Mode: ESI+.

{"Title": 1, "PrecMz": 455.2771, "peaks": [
  {"mz": 383.204, "ab": 182},
  {"mz": 325.163, "ab": 23},
  {"mz": 311.183, "ab": 41},
  {"mz": 173.021, "ab": 495, "assignment": "C3H10O6P+"},
  {"mz": 98.984, "ab": 999, "assignment": "H4O4P+"},
  {"mz": 75.044, "ab": 24}
]}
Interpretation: A weak lead: LPG O-15:1, C21H43O8P, [M+H]+. Elutes at 536 s.

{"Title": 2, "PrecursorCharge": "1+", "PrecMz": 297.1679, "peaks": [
  {"mz": 297.168, "ab": 999, "assignment": "C14H26NaO5+ precursor"},
  {"mz": 279.122, "ab": 34},
  {"mz": 261.185, "ab": 41},
  {"mz": 261.112, "ab": 39},
  {"mz": 247.097, "ab": 64},
  {"mz": 237.111, "ab": 108},
  {"mz": 233.117, "ab": 45},
  {"mz": 219.136, "ab": 46, "assignment": "C12H20NaO2+ loss of C2H6O3"},
  {"mz": 219.102, "ab": 171},
  {"mz": 205.086, "ab": 43},
  {"mz": 193.086, "ab": 32},
  {"mz": 191.107, "ab": 48, "assignment": "C12H15O2+"},
  {"mz": 187.112, "ab": 32, "assignment": "C13H15O+"},
  {"mz": 179.070, "ab": 59},
  {"mz": 173.096, "ab": 45, "assignment": "C12H13O+"},
  {"mz": 159.117, "ab": 37, "assignment": "C12H15+"},
  {"mz": 147.117, "ab": 32, "assignment": "C11H15+"},
  {"mz": 145.101, "ab": 57, "assignment": "C11H13+"},
  {"mz": 133.101, "ab": 43},
  {"mz": 131.086, "ab": 33, "assignment": "C10H11+"},
  {"mz": 121.101, "ab": 37, "assignment": "C9H13+"},
  {"mz": 119.086, "ab": 37, "assignment": "C9H11+"},
  {"mz": 109.101, "ab": 35, "assignment": "C8H13+"},
  {"mz": 107.086, "ab": 43, "assignment": "C8H11+"},
  {"mz": 105.070, "ab": 34, "assignment": "C8H9+"},
  {"mz": 95.086, "ab": 56, "assignment": "C7H11+"},
  {"mz": 93.070, "ab": 37, "assignment": "C7H9+"},
  {"mz": 81.070, "ab": 50, "assignment": "C6H9+"}
]}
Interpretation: C14H26NaO5+; most likely C14H26O5 as [M+Na]+. No structure assigned. This ion alone may not settle the call. Elutes at 497 s.

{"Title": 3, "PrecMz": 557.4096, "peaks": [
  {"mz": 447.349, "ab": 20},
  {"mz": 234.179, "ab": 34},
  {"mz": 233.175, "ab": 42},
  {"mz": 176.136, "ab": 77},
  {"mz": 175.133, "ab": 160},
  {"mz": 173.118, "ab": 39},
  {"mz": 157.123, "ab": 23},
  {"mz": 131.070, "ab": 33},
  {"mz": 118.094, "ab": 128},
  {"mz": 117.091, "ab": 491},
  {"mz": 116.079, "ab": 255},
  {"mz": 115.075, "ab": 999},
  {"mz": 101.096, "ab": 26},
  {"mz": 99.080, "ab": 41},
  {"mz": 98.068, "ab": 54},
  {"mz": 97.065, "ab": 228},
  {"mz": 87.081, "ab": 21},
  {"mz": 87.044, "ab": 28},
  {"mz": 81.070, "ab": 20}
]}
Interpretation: C27H58NO10+; most likely C27H54O10 as [M+NH4]+. No structure assigned. What was isolated is the M+1 isotope of that ion. Elutes at 522 s.

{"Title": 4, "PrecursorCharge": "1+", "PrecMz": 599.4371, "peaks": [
  {"mz": 447.347, "ab": 26},
  {"mz": 233.175, "ab": 77, "assignment": "C12H25O4+"},
  {"mz": 175.133, "ab": 333, "assignment": "C9H19O3+"},
  {"mz": 157.122, "ab": 37},
  {"mz": 117.091, "ab": 999, "assignment": "C6H13O2+"},
  {"mz": 115.075, "ab": 221, "assignment": "C6H11O2+"},
  {"mz": 101.096, "ab": 58, "assignment": "C6H13O+"},
  {"mz": 99.081, "ab": 74, "assignment": "C6H11O+"},
  {"mz": 98.984, "ab": 78},
  {"mz": 97.065, "ab": 39},
  {"mz": 87.044, "ab": 22}
]}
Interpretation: Tentatively PPG (10), CC(O)COC(C)COC(C)COC(C)COC(C)COC(C)COC(C)COC(C)COC(C)COC(C)CO (C30H62O11, [M+H]+). Likely class: Organooxygen compounds. Elutes at 539 s.
Candidates for C30H62O11 [M+H]+, with the chance of each: 0.51 PPG (10), CC(O)COC(C)COC(C)COC(C)COC(C)COC(C)COC(C)COC(C)COC(C)COC(C)CO; 0.09 CC(O)COC(C)COC(C)COC(C)COC(C)COCC(C)OCC(C)OCC(C)OCC(C)OCC(C)O; 0.40 something else

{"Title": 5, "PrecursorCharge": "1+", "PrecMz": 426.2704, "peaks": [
  {"mz": 426.270, "ab": 44, "assignment": "C19H40NO9+ precursor"},
  {"mz": 373.238, "ab": 45},
  {"mz": 159.117, "ab": 46, "assignment": "C12H15+"},
  {"mz": 147.117, "ab": 45, "assignment": "C11H15+"},
  {"mz": 145.086, "ab": 999, "assignment": "C7H13O3+"},
  {"mz": 135.117, "ab": 52, "assignment": "C10H15+"},
  {"mz": 133.101, "ab": 47},
  {"mz": 131.070, "ab": 677, "assignment": "C6H11O3+"},
  {"mz": 123.081, "ab": 47, "assignment": "C8H11O+"},
  {"mz": 121.101, "ab": 54, "assignment": "C9H13+"},
  {"mz": 119.086, "ab": 59, "assignment": "C9H11+"},
  {"mz": 118.094, "ab": 63},
  {"mz": 117.091, "ab": 174, "assignment": "C6H13O2+"},
  {"mz": 117.055, "ab": 88, "assignment": "C5H9O3+"},
  {"mz": 115.076, "ab": 74, "assignment": "C6H11O2+"},
  {"mz": 109.102, "ab": 64, "assignment": "C8H13+"},
  {"mz": 107.086, "ab": 79, "assignment": "C8H11+"},
  {"mz": 105.070, "ab": 43, "assignment": "C8H9+"},
  {"mz": 101.060, "ab": 148, "assignment": "C5H9O2+"},
  {"mz": 99.080, "ab": 45, "assignment": "C6H11O+"},
  {"mz": 97.101, "ab": 43, "assignment": "C7H13+"},
  {"mz": 95.086, "ab": 84, "assignment": "C7H11+"},
  {"mz": 93.070, "ab": 53, "assignment": "C7H9+"},
  {"mz": 89.060, "ab": 70, "assignment": "C4H9O2+"},
  {"mz": 87.044, "ab": 99, "assignment": "C4H7O2+"},
  {"mz": 85.065, "ab": 50, "assignment": "C5H9O+"},
  {"mz": 83.086, "ab": 52, "assignment": "C6H11+"},
  {"mz": 81.070, "ab": 84, "assignment": "C6H9+"}
]}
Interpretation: C19H40NO9+; most likely C19H36O9 as [M+NH4]+. No structure assigned. Elutes at 523 s.

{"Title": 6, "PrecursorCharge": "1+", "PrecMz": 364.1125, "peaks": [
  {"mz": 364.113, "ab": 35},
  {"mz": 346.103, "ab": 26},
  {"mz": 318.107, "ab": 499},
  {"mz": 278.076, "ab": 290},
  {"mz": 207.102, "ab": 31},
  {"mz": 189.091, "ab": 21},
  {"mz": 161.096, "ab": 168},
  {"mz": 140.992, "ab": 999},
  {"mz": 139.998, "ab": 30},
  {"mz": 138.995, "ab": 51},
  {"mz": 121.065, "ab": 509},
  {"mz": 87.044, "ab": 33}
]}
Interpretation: Losses from the precursor: CH2O2 to 318.107. Formula candidates: C17H19FN3O3S+ (94% of fragment height). The first would be C17H18FN3O3S as [M+H]+. Under C17H19FN3O3S+: fragments: 318.107 C16H17FN3OS+, 161.096 C11H13O+, 140.992 C5H2FN2S+, 121.065 C8H9O+. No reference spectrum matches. Elutes at 526 s.

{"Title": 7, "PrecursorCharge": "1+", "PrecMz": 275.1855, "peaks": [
  {"mz": 261.112, "ab": 60},
  {"mz": 257.191, "ab": 35},
  {"mz": 257.155, "ab": 91},
  {"mz": 257.118, "ab": 67},
  {"mz": 243.141, "ab": 125},
  {"mz": 243.102, "ab": 134},
  {"mz": 229.159, "ab": 40},
  {"mz": 229.123, "ab": 35},
  {"mz": 215.143, "ab": 37},
  {"mz": 215.107, "ab": 63},
  {"mz": 197.096, "ab": 39},
  {"mz": 159.117, "ab": 35},
  {"mz": 159.044, "ab": 32},
  {"mz": 147.117, "ab": 52, "assignment": "C11H15+"},
  {"mz": 145.101, "ab": 48, "assignment": "C11H13+"},
  {"mz": 141.091, "ab": 999, "assignment": "C8H13O2+"},
  {"mz": 133.101, "ab": 53},
  {"mz": 131.086, "ab": 33},
  {"mz": 121.101, "ab": 35},
  {"mz": 119.086, "ab": 46, "assignment": "C9H11+"},
  {"mz": 113.060, "ab": 242, "assignment": "C6H9O2+"},
  {"mz": 109.101, "ab": 41, "assignment": "C8H13+"},
  {"mz": 107.086, "ab": 44, "assignment": "C8H11+"},
  {"mz": 105.070, "ab": 59, "assignment": "C8H9+"},
  {"mz": 95.086, "ab": 68, "assignment": "C7H11+"},
  {"mz": 93.070, "ab": 33},
  {"mz": 91.054, "ab": 30},
  {"mz": 81.070, "ab": 55, "assignment": "C6H9+"}
]}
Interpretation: C14H27O5+; most likely C14H26O5 as [M+H]+. No structure assigned. Elutes at 500 s.

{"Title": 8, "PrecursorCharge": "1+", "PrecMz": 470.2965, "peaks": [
  {"mz": 189.112, "ab": 56, "assignment": "C9H17O4+"},
  {"mz": 175.133, "ab": 26},
  {"mz": 155.107, "ab": 60, "assignment": "C9H15O2+"},
  {"mz": 145.101, "ab": 21},
  {"mz": 145.086, "ab": 83, "assignment": "C7H13O3+"},
  {"mz": 143.107, "ab": 41, "assignment": "C8H15O2+"},
  {"mz": 133.086, "ab": 30},
  {"mz": 131.070, "ab": 999, "assignment": "C6H11O3+"},
  {"mz": 129.091, "ab": 46, "assignment": "C7H13O2+"},
  {"mz": 117.091, "ab": 60, "assignment": "C6H13O2+"},
  {"mz": 117.055, "ab": 439, "assignment": "C5H9O3+"},
  {"mz": 115.076, "ab": 28},
  {"mz": 113.060, "ab": 24},
  {"mz": 111.081, "ab": 32},
  {"mz": 107.085, "ab": 26},
  {"mz": 103.075, "ab": 163, "assignment": "C5H11O2+"},
  {"mz": 103.039, "ab": 23},
  {"mz": 101.060, "ab": 324, "assignment": "C5H9O2+"},
  {"mz": 99.044, "ab": 24},
  {"mz": 95.085, "ab": 39},
  {"mz": 89.060, "ab": 68, "assignment": "C4H9O2+"},
  {"mz": 87.044, "ab": 69, "assignment": "C4H7O2+"},
  {"mz": 85.065, "ab": 32},
  {"mz": 83.086, "ab": 40, "assignment": "C6H11+"},
  {"mz": 81.070, "ab": 33}
]}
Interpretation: Best ion formula, uncertain: C21H44NO10+. This ion alone may not settle the call. Elutes at 477 s.

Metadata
Source given for the study: environmental samples
Mass spectrometer: Q Exactive
Material: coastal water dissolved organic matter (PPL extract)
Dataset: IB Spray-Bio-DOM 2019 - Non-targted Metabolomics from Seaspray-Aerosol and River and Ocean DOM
Keywords: Sea Spray, Aerosol, DOM, Xenobiotics, Non-Targetd Metabolomics
